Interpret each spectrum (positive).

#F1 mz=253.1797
{"mz": [235.169, 235.133, 217.159, 217.123, 210.092, 207.138, 207.085, 189.164, 189.128, 180.081, 177.128, 175.112, 161.096, 147.117, 133.101, 121.102, 107.086, 95.086], "intensity": [4327, 4600, 7037, 2010, 10000, 4715, 1635, 2066, 1653, 1723, 1630, 2085, 1967, 2556, 1590, 1547, 1541, 1633], "assignment": ["C15H23O2+", "", "C15H21O+", "", "", "C13H19O2+", "", "C14H21+", "C13H17O+", "", "C12H17O+", "C12H15O+", "", "C11H15+", "C10H13+", "C9H13+", "C8H11+", "C7H11+"]}
Call: Likely formula C15H24O3 ([M+H]+, ion C15H25O3+). Estimated probability 0.76. Elutes at 15.3 min.

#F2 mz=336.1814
{"mz": [336.183, 267.124, 235.098, 233.038, 207.092, 206.084, 195.092, 190.065, 180.081, 86.097], "intensity": [434, 238, 4497, 337, 10000, 259, 372, 411, 491, 348], "assignment": ["precursor", "", "C14H11N4+", "", "C14H11N2+", "", "", "C14H8N+", "C13H10N+", ""]}
Call: [M+H]+ of C19H21N5O, probably N-[[4-[2-(2H-tetrazol-5-yl)phenyl]phenyl]methyl]pentanamide, CCCCC(=O)NCc1ccc(-c2ccccc2-c2nn[nH]n2)cc1. Likely class: Benzene and substituted derivatives. Estimated probability 0.73. Elutes at 16.0 min.
Chance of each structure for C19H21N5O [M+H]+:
N-[[4-[2-(2H-tetrazol-5-yl)phenyl]phenyl]methyl]pentanamide, CCCCC(=O)NCc1ccc(-c2ccccc2-c2nn[nH]n2)cc1: 73%
other: 27%

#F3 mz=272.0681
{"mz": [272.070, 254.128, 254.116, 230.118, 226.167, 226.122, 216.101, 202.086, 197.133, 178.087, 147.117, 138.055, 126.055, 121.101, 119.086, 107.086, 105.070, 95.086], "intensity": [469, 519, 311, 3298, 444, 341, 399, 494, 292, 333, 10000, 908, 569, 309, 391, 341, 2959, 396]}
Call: The ion is C16H11NNaO2+. This ion alone may not settle the call. Elutes at 16.3 min.

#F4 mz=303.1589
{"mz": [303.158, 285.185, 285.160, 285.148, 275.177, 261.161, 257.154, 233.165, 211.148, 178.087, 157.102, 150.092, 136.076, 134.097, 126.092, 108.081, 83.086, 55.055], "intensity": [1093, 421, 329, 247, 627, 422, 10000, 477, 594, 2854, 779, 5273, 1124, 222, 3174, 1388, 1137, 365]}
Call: Tentative composition C18H23O4+. Some main peaks are unassigned, so the spectrum may be mixed. Elutes at 15.3 min.

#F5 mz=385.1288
{"mz": [385.129, 357.123, 315.076, 263.096, 239.097, 239.060, 235.101, 221.049, 211.101, 211.076, 193.055, 185.086, 184.054, 183.070, 162.066, 143.039, 141.023, 81.034], "intensity": [10000, 964, 1747, 2859, 858, 810, 1238, 3674, 809, 1947, 1719, 1914, 1234, 3809, 793, 1600, 1821, 783], "assignment": ["precursor", "", "C11H15N4O5S+", "", "C10H15N4OS+", "C9H11N4O2S+", "C11H15N4S+", "C9H9N4OS+", "C9H15N4S+", "", "C8H9N4S+", "C7H13N4S+", "C7H10N3OS+", "C7H11N4S+", "C8H8N3O+", "C4H7N4S+", "C4H5N4S+", "C5H5O+"]}
Call: Likely formula C14H20N6O5S ([M+H]+, ion C14H21N6O5S+). Estimated probability 0.89. Elutes at 14.4 min.
Chance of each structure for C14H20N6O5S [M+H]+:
CCCSc1nc(N)c2nnn(C3CC(OCC(=O)O)C(O)C3O)c2n1 (in silico): 18%
other: 82%

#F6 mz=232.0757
{"mz": [232.076, 222.092, 205.076, 204.081, 203.073, 195.080, 177.070, 171.138, 127.112, 106.086, 105.034, 88.076, 70.065, 57.070], "intensity": [10000, 702, 181, 3977, 375, 139, 383, 1642, 151, 2988, 5112, 3079, 280, 200], "assignment": ["precursor", "", "", "C15H10N+", "", "", "C14H9+", "", "", "", "C7H5O+", "", "", ""]}
Call: [M+H-H2O]+ of C16H11NO2, probably 2-Cyano-3,3-diphenylacrylic acid, N#CC(C(=O)O)=C(c1ccccc1)c1ccccc1. Likely class: Benzene and substituted derivatives. Estimated probability 0.74. Elutes at 16.3 min.
Chance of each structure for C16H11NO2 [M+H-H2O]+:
2-Cyano-3,3-diphenylacrylic acid, N#CC(C(=O)O)=C(c1ccccc1)c1ccccc1: 74%
other: 26%

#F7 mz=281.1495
{"mz": [281.154, 263.164, 263.080, 249.146, 237.160, 235.086, 217.123, 195.150, 183.054, 182.050, 178.123, 156.066, 126.092, 112.076, 110.060, 83.086, 70.065, 55.055], "intensity": [1487, 314, 2113, 626, 3838, 693, 354, 352, 397, 364, 309, 410, 3000, 10000, 303, 1757, 1659, 480], "assignment": ["", "", "", "", "C13H21N2O2+", "", "", "", "", "", "", "C7H10NO3+", "C7H12NO+", "C6H10NO+", "", "C6H11+", "C4H8N+", "C4H7+"]}
Call: Tentative composition C14H21N2O4+. Estimated probability 0.68. Elutes at 14.7 min.

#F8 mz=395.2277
{"mz": [377.138, 332.104, 303.069, 275.037, 159.117, 133.101, 131.071, 123.081, 119.086, 117.091, 109.101, 107.086, 105.070, 103.076, 95.086, 85.065, 59.049, 57.034], "intensity": [271, 235, 606, 362, 221, 236, 7900, 256, 238, 459, 247, 240, 238, 2544, 335, 449, 10000, 301], "assignment": ["", "", "", "", "", "", "C6H11O3+", "", "", "C6H13O2+", "", "", "", "C5H11O2+", "", "C5H9O+", "C3H7O+", ""]}
Call: Likely formula C18H34O9 ([M+H]+, ion C18H35O9+). Estimated probability 0.75. Elutes at 16.1 min.

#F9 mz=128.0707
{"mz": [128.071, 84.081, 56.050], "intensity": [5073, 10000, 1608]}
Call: Neutral losses: CO2 to 84.081. Formula candidates: C6H10NO2+ (score 0.88, explains 100%). If C6H10NO2+: assigned ions: 84.081 C5H10N+, 56.050 C3H6N+. Elutes at 16.7 min.

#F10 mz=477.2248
{"mz": [360.146, 305.129, 301.071, 267.124, 235.098, 224.118, 207.092, 198.113, 180.102, 162.092, 118.086, 101.060, 100.076, 99.044, 98.060, 82.065], "intensity": [217, 432, 1163, 335, 7549, 504, 8135, 2559, 1888, 610, 691, 313, 10000, 1017, 356, 2048], "assignment": ["", "C19H17N2O2+", "", "", "C14H11N4+", "C14H14N3+", "C14H11N2+", "C10H16NO3+", "C10H14NO2+", "C10H12NO+", "C5H12NO2+", "", "C5H10NO+", "C5H7O2+", "", "C5H8N+"]}
Call: Likely formula C25H28N6O4 ([M+H]+, ion C25H29N6O4+). Estimated probability 0.80. Elutes at 14.2 min.

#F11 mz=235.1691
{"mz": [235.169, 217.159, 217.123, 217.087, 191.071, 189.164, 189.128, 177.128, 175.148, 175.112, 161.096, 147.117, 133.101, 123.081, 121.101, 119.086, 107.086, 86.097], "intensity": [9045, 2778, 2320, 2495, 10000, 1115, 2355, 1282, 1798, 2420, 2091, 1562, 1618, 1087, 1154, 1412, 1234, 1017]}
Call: Neutral losses: H2O to 217.159, CH2O2 to 189.164, C2H6O to 189.128, C2H4O2 to 175.148. Small ions: 147.117 C11H15+, 133.101 C10H13+, 123.081 C8H11O+, 121.101 C9H13+, 119.086 C9H11+, 107.086 C8H11+, 86.097 C5H12N+. Elutes at 14.4 min.

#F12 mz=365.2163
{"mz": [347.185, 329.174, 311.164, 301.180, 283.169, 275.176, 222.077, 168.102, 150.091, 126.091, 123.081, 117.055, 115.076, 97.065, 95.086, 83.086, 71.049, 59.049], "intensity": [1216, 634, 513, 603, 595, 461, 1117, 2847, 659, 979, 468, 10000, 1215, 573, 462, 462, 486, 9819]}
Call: Small ions: 150.091 C9H12NO+, 126.091 C7H12NO+, 117.055 C5H9O3+, 115.076 C6H11O2+, 97.065 C6H9O+, 59.049 C3H7O+. Formula candidates: C17H33O8+ (score 0.12, explains 56%). Elutes at 15.1 min.

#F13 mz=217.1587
{"mz": [217.159, 199.148, 199.112, 189.164, 189.128, 189.092, 175.112, 173.081, 172.087, 171.117, 161.096, 159.117, 157.101, 155.071, 145.102, 133.101, 123.081, 111.044], "intensity": [10000, 1955, 848, 675, 986, 752, 1734, 669, 1431, 1736, 1970, 1501, 1589, 3321, 747, 787, 687, 811], "assignment": ["precursor", "C15H19+", "", "C14H21+", "C13H17O+", "", "C12H15O+", "", "", "C13H15+", "C11H13O+", "C12H15+", "C12H13+", "", "C11H13+", "C10H13+", "C8H11O+", ""]}
Call: The ion is C15H21O+. Estimated probability 1.00. Elutes at 15.3 min.

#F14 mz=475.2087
{"mz": [447.203, 429.192, 403.231, 397.155, 241.119, 235.098, 225.102, 207.092, 205.098, 193.065, 153.103], "intensity": [516, 515, 546, 326, 723, 693, 3816, 10000, 524, 1466, 453], "assignment": ["", "", "", "", "C11H17N2O4+", "C14H11N4+", "C14H13N2O+", "C14H11N2+", "C11H13N2O2+", "C14H9O+", "C8H13N2O+"]}
Call: Tentative composition C25H27N6O4+. Estimated probability 0.51. Elutes at 15.1 min.

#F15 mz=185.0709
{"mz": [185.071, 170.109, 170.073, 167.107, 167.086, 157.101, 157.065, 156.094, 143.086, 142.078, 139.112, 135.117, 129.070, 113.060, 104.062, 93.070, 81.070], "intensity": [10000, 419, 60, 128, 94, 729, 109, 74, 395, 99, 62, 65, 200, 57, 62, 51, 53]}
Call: Small ions: 129.070 C10H9+, 93.070 C7H9+, 81.070 C6H9+. Elutes at 15.4 min.

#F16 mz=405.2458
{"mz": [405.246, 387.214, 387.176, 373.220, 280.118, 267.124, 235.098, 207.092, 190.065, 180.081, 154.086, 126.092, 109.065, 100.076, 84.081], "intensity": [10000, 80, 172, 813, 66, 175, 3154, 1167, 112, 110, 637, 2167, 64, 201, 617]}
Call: Neutral losses: CH4O to 373.220. Small ions: 154.086 C8H12NO2+, 126.092 C7H12NO+, 100.076 C5H10NO+, 84.081 C5H10N+. Elutes at 14.9 min.

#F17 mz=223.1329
{"mz": [223.133, 205.159, 205.123, 187.148, 177.128, 165.091, 163.112, 159.117, 149.096, 147.117, 145.101, 137.096, 135.117, 123.081, 121.101, 109.101, 107.086, 95.086], "intensity": [10000, 3542, 2786, 2216, 2993, 2075, 2781, 1750, 1473, 1208, 1288, 1178, 1080, 1209, 1510, 1201, 1621, 1144], "assignment": ["precursor", "", "C13H17O2+", "", "C12H17O+", "C10H13O2+", "C11H15O+", "C12H15+", "C10H13O+", "C11H15+", "C11H13+", "C9H13O+", "C10H15+", "C8H11O+", "C9H13+", "C8H13+", "C8H11+", "C7H11+"]}
Call: The ion is C13H19O3+. Estimated probability 1.00. Elutes at 15.7 min.

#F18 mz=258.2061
{"mz": [240.101, 240.048, 216.102, 212.152, 212.106, 205.159, 198.136, 187.148, 183.117, 172.206, 147.117, 118.086, 105.070, 100.076, 87.044, 85.101, 71.086, 57.070], "intensity": [1780, 1332, 863, 1072, 1931, 1886, 1095, 2108, 1243, 3295, 2557, 10000, 1446, 4395, 6182, 4060, 2870, 4714], "assignment": ["", "", "", "", "", "C14H21O+", "", "C14H19+", "", "C11H26N+", "C11H15+", "C5H12NO2+", "C8H9+", "C5H10NO+", "C4H7O2+", "C6H13+", "C5H11+", "C4H9+"]}
Call: Likely formula C14H27NO3 ([M+H]+, ion C14H28NO3+). Estimated probability 0.81. Elutes at 15.6 min.
Chance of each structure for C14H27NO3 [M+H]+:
5-(nonanoylamino)pentanoic acid, CCCCCCCCC(=O)NCCCCC(=O)O (in silico): 11%
other: 89%

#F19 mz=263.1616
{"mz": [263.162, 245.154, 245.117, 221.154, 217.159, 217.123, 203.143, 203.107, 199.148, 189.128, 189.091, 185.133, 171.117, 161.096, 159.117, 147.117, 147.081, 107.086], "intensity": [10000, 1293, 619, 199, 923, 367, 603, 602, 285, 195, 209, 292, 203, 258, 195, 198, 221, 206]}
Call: Tentative composition C14H24NaO3+. This ion alone may not settle the call. Elutes at 15.7 min.

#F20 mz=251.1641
{"mz": [251.164, 233.154, 233.118, 215.144, 205.159, 205.123, 191.143, 191.107, 187.148, 187.112, 177.048, 175.112, 173.133, 149.096, 147.117, 145.102, 126.092, 59.049], "intensity": [10000, 6826, 3452, 2484, 3489, 3628, 4819, 2292, 2698, 1969, 1885, 2140, 2091, 1925, 2433, 1812, 1793, 3408], "assignment": ["precursor", "C15H21O2+", "", "C15H19O+", "C14H21O+", "C13H17O2+", "C13H19O+", "C12H15O2+", "C14H19+", "C13H15O+", "", "C12H15O+", "C13H17+", "C10H13O+", "C11H15+", "C11H13+", "", "C3H7O+"]}
Call: Likely formula C15H22O3 ([M+H]+, ion C15H23O3+). Estimated probability 0.89. Elutes at 14.2 min.

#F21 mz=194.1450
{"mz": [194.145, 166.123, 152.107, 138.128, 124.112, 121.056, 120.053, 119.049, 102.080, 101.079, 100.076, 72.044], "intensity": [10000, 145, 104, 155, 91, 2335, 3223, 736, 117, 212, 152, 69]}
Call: Tentative composition C12H18NO+. The selected precursor is its M+2 isotope peak. Elutes at 16.4 min.

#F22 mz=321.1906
{"mz": [306.069, 303.194, 303.158, 293.031, 285.149, 275.164, 261.148, 257.154, 243.175, 243.138, 196.097, 131.071, 119.086, 115.076, 107.086, 103.076, 97.065, 59.049], "intensity": [2524, 1011, 3411, 972, 1187, 1617, 973, 1693, 2051, 1082, 1426, 4824, 1043, 1227, 1193, 2295, 1576, 10000], "assignment": ["", "", "", "", "", "", "", "", "", "", "", "C6H11O3+", "C9H11+", "C6H11O2+", "C8H11+", "C5H11O2+", "C6H9O+", "C3H7O+"]}
Call: Tentative composition C15H29O7+. This ion alone may not settle the call. Estimated probability 0.70. Elutes at 14.8 min.

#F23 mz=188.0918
{"mz": [160.121, 160.076, 146.105, 145.101, 144.102, 128.071, 84.081], "intensity": [338, 238, 671, 226, 7856, 651, 10000], "assignment": ["", "", "", "", "C7H14NO2+", "C6H10NO2+", "C5H10N+"]}
Call: Likely formula C8H13NO4 ([M+H]+, ion C8H14NO4+). Estimated probability 0.75. Elutes at 16.7 min.

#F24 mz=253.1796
{"mz": [235.170, 235.152, 235.134, 225.128, 217.159, 217.122, 210.092, 207.138, 207.084, 193.122, 189.128, 180.081, 177.128, 175.112, 161.096, 133.101, 119.086, 107.086], "intensity": [5925, 2938, 3031, 2131, 3334, 1929, 10000, 3373, 1893, 2673, 2558, 4581, 3450, 2245, 2094, 2115, 2134, 2174], "assignment": ["C15H23O2+", "", "", "", "C15H21O+", "", "", "C13H19O2+", "", "C12H17O2+", "C13H17O+", "", "C12H17O+", "C12H15O+", "", "C10H13+", "C9H11+", "C8H11+"]}
Call: Likely formula C15H24O3 ([M+H]+, ion C15H25O3+). Estimated probability 0.77. Elutes at 14.5 min.

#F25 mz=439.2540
{"mz": [391.164, 373.153, 367.171, 331.142, 140.107, 131.071, 117.055, 116.079, 115.076, 103.076, 99.081, 98.068, 97.065, 87.081, 87.044, 69.070, 59.049, 57.034], "intensity": [1121, 803, 302, 327, 10000, 2484, 1130, 3286, 9263, 552, 262, 584, 1639, 308, 323, 491, 3904, 879], "assignment": ["", "", "", "", "", "C6H11O3+", "C5H9O3+", "", "C6H11O2+", "C5H11O2+", "", "", "C6H9O+", "", "", "C5H9+", "C3H7O+", "C3H5O+"]}
Call: Likely formula C20H38O10 ([M+H]+, ion C20H39O10+). This ion alone may not settle the call. Estimated probability 0.84. Elutes at 16.2 min.

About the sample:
MS platform: Q Exactive HF
Preparation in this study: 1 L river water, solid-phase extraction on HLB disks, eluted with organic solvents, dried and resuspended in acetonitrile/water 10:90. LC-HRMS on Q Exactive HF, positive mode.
Sample: method: LC-HRMS Q Exactive HF, positive mode; material: river surface water; extract: solid-phase extraction (HLB disk), acetonitrile/water 10:90; setting: river, Luxembourg monitoring
Study: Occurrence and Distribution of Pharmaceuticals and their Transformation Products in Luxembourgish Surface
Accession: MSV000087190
